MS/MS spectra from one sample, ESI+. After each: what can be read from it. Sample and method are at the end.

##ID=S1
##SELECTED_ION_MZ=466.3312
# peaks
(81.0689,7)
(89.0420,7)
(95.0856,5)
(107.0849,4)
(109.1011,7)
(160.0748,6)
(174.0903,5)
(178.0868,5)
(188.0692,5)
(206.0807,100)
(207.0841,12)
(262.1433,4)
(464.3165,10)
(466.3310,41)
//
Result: Fragments with one fitting formula: 109.1011 C8H13+, 81.0689 C6H9+. Formula: undetermined. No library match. Observed at 15.0 min.

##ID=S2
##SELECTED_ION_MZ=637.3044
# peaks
(147.1168,12) "C11H15+"
(163.0150,4) "C5H8O4P+"
(239.0466,8) "C11H12O4P+"
(295.1103,4) "C22H15O+"
(337.0233,53) "C11H15O8P2+"
(338.0270,5)
(393.0859,41) "C15H23O8P2+"
(394.0895,6)
(469.1165,6) "C21H27O8P2+"
(525.1796,19) "C25H35O8P2+"
(526.1837,6)
(581.2422,30) "C29H43O8P2+ loss of C4H8"
(582.2469,10)
(637.3051,100) "precursor"
//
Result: Best ion formula, uncertain: C33H51O8P2+. Observed at 15.0 min.
Structure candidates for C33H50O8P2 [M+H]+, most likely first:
- CC(C)(C)c1ccc(OP2(=O)OCC3(CO2)COP(=O)(Oc2ccc(C(C)(C)C)cc2C(C)(C)C)OC3)c(C(C)(C)C)c1: 0.47
- other: 0.53

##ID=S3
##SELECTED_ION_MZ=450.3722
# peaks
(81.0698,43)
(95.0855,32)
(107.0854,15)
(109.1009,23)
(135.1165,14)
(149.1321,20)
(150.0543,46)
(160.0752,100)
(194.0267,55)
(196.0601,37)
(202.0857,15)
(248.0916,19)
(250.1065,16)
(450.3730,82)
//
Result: Fragments with one fitting formula: 149.1321 C11H17+, 135.1165 C10H15+, 109.1009 C8H13+, 107.0854 C8H11+, 95.0855 C7H11+, 81.0698 C6H9+. Formula: undetermined. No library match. Observed at 15.1 min.

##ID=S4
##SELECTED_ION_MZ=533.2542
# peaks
(95.0851,4) "C7H11+"
(188.0707,7) "C11H10NO2+"
(418.3103,5)
(446.3054,11)
(477.3471,9)
(500.2200,9) "C32H28N4O2+•"
(501.2257,4)
(505.2612,5)
(505.3430,15)
(506.3434,6)
(515.2440,47) "C33H31N4O2+ loss of H2O"
(516.2476,12)
(517.2477,4)
(533.2545,100) "precursor"
//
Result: Best ion formula, uncertain: C33H33N4O3+. Observed at 15.1 min.

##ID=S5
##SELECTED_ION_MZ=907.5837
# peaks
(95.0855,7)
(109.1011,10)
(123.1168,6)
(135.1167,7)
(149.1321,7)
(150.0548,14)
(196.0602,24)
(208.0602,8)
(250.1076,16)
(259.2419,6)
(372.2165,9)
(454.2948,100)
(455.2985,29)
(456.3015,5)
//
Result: The ion at 454.2948 would be the monomer if this is a proton-bound dimer. Fragments with one fitting formula: 149.1321 C11H17+, 135.1167 C10H15+, 123.1168 C9H15+, 109.1011 C8H13+, 95.0855 C7H11+. Formula: undetermined. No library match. Observed at 15.1 min.

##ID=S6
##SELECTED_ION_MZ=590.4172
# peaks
(81.0700,10) "C6H9+"
(83.0854,6) "C6H11+"
(95.0854,11) "C7H11+"
(109.1013,6) "C8H13+"
(129.0546,11) "C6H9O3+"
(156.0418,10) "C3H11NO4P+"
(188.0702,13) "C11H10NO2+"
(190.0854,5) "C11H12NO2+"
(243.1252,5)
(435.3832,100) "C28H51O3+"
(436.3858,28)
(448.3216,60)
(449.3255,18)
(590.4186,36) "precursor"
//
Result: Best ion formula, uncertain: C31H61NO7P+. Observed at 15.3 min.

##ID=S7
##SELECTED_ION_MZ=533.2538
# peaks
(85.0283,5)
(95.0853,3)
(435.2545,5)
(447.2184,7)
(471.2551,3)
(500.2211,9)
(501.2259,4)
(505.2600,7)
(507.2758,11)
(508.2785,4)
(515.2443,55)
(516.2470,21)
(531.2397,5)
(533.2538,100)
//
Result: Mass differences fit H2O to 515.2443, CO to 505.2600. Fragments with one fitting formula: 95.0853 C7H11+, 85.0283 C4H5O2+. Formula: undetermined. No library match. Observed at 15.4 min.

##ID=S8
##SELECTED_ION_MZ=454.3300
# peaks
(81.0698,21) "C6H9+"
(95.0855,15) "C7H11+"
(107.0859,11) "C8H11+"
(109.1009,16) "C8H13+"
(135.1164,11) "C10H15+"
(150.0548,29) "C8H8NO2+"
(151.0622,11) "C8H9NO2+•"
(152.0704,12) "C8H10NO2+"
(194.0808,19) "C10H12NO3+"
(196.0601,100)
(196.0963,11) "C10H14NO3+"
(197.0637,10)
(218.1178,10) "C13H16NO2+"
(454.3309,99) "precursor"
//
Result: C29H44NO3+; most likely C29H43NO3 as [M+H]+. No structure assigned. This scan alone may not settle the call. Observed at 15.5 min.

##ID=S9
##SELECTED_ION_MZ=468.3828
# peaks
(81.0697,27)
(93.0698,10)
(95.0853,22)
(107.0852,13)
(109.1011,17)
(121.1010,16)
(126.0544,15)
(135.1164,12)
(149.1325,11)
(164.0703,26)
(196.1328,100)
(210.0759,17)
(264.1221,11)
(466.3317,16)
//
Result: Ranked ion formulas (unconfirmed): C31H50NO2+ (79% of fragment height). If C31H50NO2+: fragment formulas: 196.1328 C11H18NO2+, 164.0703 C9H10NO2+, 149.1325 C11H17+, 135.1164 C10H15+, 126.0544 C6H8NO2+, 121.1010 C9H13+, 109.1011 C8H13+, 107.0852 C8H11+, 95.0853 C7H11+, 93.0698 C7H9+, 81.0697 C6H9+. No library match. Observed at 15.5 min.

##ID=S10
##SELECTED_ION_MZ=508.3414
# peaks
(81.0700,5) "C6H9+"
(95.0855,3) "C7H11+"
(188.0700,17) "C11H10NO2+"
(190.0856,7) "C11H12NO2+"
(204.1016,25) "C12H14NO2+"
(205.1057,3)
(216.1012,4) "C13H14NO2+"
(230.0811,3) "C13H12NO3+"
(244.1335,10) "C15H18NO2+"
(248.0915,19) "C13H14NO4+"
(249.0963,3)
(260.0920,3) "C14H14NO4+"
(448.3213,5) "C30H42NO2+ loss of C2H4O2"
(508.3418,100) "precursor"
//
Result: C32H46NO4+; most likely C32H45NO4 as [M+H]+. No structure assigned. Observed at 15.5 min.

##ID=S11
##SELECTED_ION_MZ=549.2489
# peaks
(81.0696,8) "C6H9+"
(95.0853,11) "C7H11+"
(105.0695,8) "C8H9+"
(119.0854,16) "C9H11+"
(121.1005,11) "C9H13+"
(205.1580,20) "C14H21O+"
(459.3622,26)
(460.3658,8)
(465.2298,9) "C31H31NO3+•"
(477.2645,25) "C31H33N4O+ loss of C2O3"
(478.2678,11)
(503.2432,14) "C32H31N4O2+ loss of CH2O2"
(505.2586,15) "C32H33N4O2+ loss of CO2"
(549.2489,100) "precursor"
//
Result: C33H33N4O4+; most likely C33H32N4O4 as [M+H]+. No structure assigned. This scan alone may not settle the call. Observed at 15.7 min.
Structure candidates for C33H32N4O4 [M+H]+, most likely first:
- C=Cc1c(C)c2cc3nc4c5c6nc(cc7[nH]c(cc1[nH]2)c(C)c7CC)C(C)=C6C(=O)OC5(O)C(=O)CCC4C3C: 0.15
- C=Cc1c(C)c2cc3nc(c4c5[nH]c(cc6nc(cc1[nH]2)C(C)=C6CC)c(C)c5C(=O)OC4=O)C(CCC=O)C3C (in silico): 0.06
- other: 0.79

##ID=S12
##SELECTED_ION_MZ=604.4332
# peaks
(81.0692,9) "C6H9+"
(83.0857,6) "C6H11+"
(95.0849,14) "C7H11+"
(97.0644,6) "C6H9O+"
(107.0851,7) "C8H11+"
(109.1012,9) "C8H13+"
(119.0848,6) "C9H11+"
(129.0541,18) "C6H9O3+"
(133.1006,10) "C10H13+"
(156.0418,9) "C3H11NO4P+"
(168.0778,6) "C5H15NO3P+"
(449.3982,100) "C29H53O3+"
(450.4013,30)
(604.4328,43) "precursor"
//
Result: Best ion formula, uncertain: C32H63NO7P+. Observed at 15.7 min.

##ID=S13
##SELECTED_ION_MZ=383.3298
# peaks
(81.0698,17) "C6H9+"
(95.0855,28) "C7H11+"
(109.1009,25) "C8H13+"
(122.0597,94)
(123.0438,50)
(123.1166,17) "C9H15+"
(149.1324,15) "C11H17+"
(157.1005,21) "C12H13+"
(211.1474,22) "C16H19+"
(363.3046,15)
(365.3195,51) "C27H41+ loss of H2O"
(366.3239,16)
(381.2816,41)
(383.3306,100) "precursor"
//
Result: Best ion formula, uncertain: C27H43O+. Observed at 15.7 min.

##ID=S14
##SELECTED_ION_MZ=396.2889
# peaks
(69.0697,17) "C5H9+"
(81.0700,18) "C6H9+"
(95.0854,26) "C7H11+"
(107.0855,16) "C8H11+"
(109.1012,39) "C8H13+"
(121.1010,15) "C9H13+"
(125.1323,20) "C9H17+"
(135.1168,17) "C10H15+"
(138.0547,93) "C7H8NO2+"
(149.1324,16) "C11H17+"
(150.0548,24) "C8H8NO2+"
(176.0702,22) "C10H10NO2+"
(192.1017,17) "C11H14NO2+"
(396.2897,100) "precursor"
//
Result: C26H38NO2+; most likely C26H37NO2 as [M+H]+. No structure assigned. Observed at 15.8 min.

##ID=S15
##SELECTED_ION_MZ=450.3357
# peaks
(81.0698,10) "C6H9+"
(95.0854,6) "C7H11+"
(178.0862,4) "C10H12NO2+"
(190.0858,100) "C11H12NO2+"
(191.0908,17)
(192.1010,5) "C11H14NO2+"
(192.1379,8) "C12H18NO+"
(202.0860,11) "C12H12NO2+"
(228.1017,13) "C14H14NO2+"
(230.1174,7) "C14H16NO2+"
(244.1329,14) "C15H18NO2+"
(245.1393,6)
(448.3213,14)
(450.3362,100) "precursor"
//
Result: C30H44NO2+; most likely C30H43NO2 as [M+H]+. No structure assigned. Observed at 15.8 min.

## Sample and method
Species: Ircinia (sponge)
Preparation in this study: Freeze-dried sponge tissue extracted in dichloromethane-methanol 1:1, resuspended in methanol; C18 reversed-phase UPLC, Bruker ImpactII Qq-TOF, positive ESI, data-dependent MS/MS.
This injection: method: C18 reversed phase, positive ESI, Bruker ImpactII Qq-TOF; extract: dichloromethane-methanol (1:1); material: frozen sponge tissue; setting: Solomon Islands
Data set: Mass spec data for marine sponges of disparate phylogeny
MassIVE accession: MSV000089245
